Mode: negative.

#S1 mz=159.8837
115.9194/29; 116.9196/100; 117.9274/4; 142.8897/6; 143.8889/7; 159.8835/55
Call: Likely inorganic or metal-containing ion. The spectrum may be mixed. Eluted at 8.0 min. CE 40.

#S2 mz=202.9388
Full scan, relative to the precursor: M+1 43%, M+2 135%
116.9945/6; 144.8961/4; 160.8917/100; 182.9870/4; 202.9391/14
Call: Likely inorganic or metal-containing ion. Eluted at 8.0 min. CE 40.

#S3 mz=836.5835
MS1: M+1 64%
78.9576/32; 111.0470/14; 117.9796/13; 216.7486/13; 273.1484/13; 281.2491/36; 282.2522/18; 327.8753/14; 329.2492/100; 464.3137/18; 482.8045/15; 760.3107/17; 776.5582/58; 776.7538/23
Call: C47H83NO9P-; most likely C46H82NO7P as [M+HCOO]-. No structure assigned. Class: Glycerophospholipids. Eluted at 7.9 min. CE 40.
Peak formulas, by exact mass: 776.5582 = C45H79NO7P- (loss of C2H4O2); 464.3137 = C23H47NO6P-; 329.2492 = C22H33O2-; 281.2491 = C18H33O2-; 273.1484 = C17H21O3-

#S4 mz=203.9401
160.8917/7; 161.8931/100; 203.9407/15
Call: Likely inorganic or metal-containing ion. Eluted at 7.8 min. CE 40.

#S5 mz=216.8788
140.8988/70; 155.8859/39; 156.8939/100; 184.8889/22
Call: Likely inorganic or metal-containing ion. Eluted at 7.7 min. CE 40.

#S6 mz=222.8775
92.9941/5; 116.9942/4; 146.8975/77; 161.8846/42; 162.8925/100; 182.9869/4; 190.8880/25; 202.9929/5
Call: Likely inorganic or metal-containing ion. Eluted at 7.8 min. CE 40.

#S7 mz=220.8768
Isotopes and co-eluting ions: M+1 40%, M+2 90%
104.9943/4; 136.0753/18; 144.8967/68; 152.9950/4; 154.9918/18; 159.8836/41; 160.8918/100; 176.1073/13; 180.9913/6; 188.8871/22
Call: Likely inorganic or metal-containing ion. Eluted at 8.0 min. CE 40.

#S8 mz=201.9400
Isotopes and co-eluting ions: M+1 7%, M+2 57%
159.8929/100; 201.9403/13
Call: Likely inorganic or metal-containing ion. Eluted at 8.0 min. CE 40.

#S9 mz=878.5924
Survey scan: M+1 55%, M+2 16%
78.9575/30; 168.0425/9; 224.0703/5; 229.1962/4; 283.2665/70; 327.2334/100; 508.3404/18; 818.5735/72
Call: Tentatively the lipid PC 40:6 (C48H84NO8P, [M+HCOO]-). Eluted at 7.9 min. CE 40.

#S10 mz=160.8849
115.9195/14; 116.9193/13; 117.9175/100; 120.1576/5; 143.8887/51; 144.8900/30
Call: Likely inorganic or metal-containing ion. The spectrum may be mixed. Eluted at 7.8 min. CE 40.

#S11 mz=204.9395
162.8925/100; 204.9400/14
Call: Likely inorganic or metal-containing ion. Eluted at 8.0 min. CE 40.

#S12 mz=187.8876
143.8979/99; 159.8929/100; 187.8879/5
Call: Likely inorganic or metal-containing ion. Eluted at 7.8 min. CE 40.

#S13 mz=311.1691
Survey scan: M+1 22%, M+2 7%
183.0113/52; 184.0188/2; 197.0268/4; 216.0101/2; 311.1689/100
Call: Tentative composition C17H27O3S-. This spectrum alone may not be enough to confirm it. Eluted at 8.0 min. CE 40.
Peak formulas, by exact mass: 311.1689 = C17H27O3S- (precursor); 197.0268 = C9H9O3S- (loss of C8H18); 183.0113 = C8H7O3S- (loss of C9H20)
Ranked candidates for C17H28O3S [M-H]-: 0.09 4-undecan-3-ylbenzenesulfonic acid, CCCCCCCCC(CC)c1ccc(S(=O)(=O)O)cc1; 0.08 4-undecan-6-ylbenzenesulfonic acid, CCCCCC(CCCCC)c1ccc(S(=O)(=O)O)cc1; 0.05 C11-LAS, CCCCCCC(CCCC)c1ccc(S(=O)(=O)O)cc1; 0.05 4-undecan-2-ylbenzenesulfonic acid, CCCCCCCCCC(C)c1ccc(S(=O)(=O)O)cc1; 0.73 something else

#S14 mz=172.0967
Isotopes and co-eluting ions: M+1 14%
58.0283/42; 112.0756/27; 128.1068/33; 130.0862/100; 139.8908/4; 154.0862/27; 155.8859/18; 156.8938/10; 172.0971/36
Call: Tentative composition C8H14NO3-. Eluted at 8.0 min. CE 40.

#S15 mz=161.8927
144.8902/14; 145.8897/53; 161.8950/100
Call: Likely inorganic or metal-containing ion. Eluted at 7.8 min. CE 40.

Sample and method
Sample origin: Mus musculus
Acquired on: Thermo Q Exactive Plus Orbitrap
Study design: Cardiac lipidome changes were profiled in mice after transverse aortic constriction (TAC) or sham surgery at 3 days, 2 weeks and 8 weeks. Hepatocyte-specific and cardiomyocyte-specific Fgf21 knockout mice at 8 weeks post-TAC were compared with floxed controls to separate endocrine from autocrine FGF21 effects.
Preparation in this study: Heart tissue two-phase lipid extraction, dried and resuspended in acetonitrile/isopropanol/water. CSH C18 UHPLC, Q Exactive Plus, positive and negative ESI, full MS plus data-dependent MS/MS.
Sample metadata: material: heart; method: negative ion mode, reversed phase C18; treatment: transverse aortic constriction; genotype: cardiomyocyte-specific Fgf21 knockout (aMHC-Cre); time: 8 weeks post-surgery
Study: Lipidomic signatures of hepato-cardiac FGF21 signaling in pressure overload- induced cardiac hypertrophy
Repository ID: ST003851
